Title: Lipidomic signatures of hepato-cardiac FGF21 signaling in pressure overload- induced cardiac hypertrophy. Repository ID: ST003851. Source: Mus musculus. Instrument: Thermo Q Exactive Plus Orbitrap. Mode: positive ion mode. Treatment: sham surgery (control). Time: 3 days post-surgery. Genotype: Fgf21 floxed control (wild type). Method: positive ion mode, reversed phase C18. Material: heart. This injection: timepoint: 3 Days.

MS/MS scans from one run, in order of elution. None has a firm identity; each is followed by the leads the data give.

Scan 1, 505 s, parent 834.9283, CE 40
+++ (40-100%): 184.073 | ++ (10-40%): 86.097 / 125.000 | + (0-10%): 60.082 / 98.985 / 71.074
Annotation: Fragments with one fitting formula: 86.097 C5H12N+, 60.082 C3H10N+. The spectrum may be mixed.

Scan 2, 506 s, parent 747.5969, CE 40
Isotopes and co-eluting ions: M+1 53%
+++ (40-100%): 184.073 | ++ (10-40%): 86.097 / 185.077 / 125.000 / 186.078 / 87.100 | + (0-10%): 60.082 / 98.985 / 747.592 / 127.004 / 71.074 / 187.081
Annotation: Fragments with one fitting formula: 86.097 C5H12N+, 60.082 C3H10N+.

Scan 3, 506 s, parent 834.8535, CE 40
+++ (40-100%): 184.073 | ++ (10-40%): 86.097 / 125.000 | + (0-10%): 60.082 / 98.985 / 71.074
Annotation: Fragments with one fitting formula: 86.097 C5H12N+, 60.082 C3H10N+. The spectrum may be mixed.
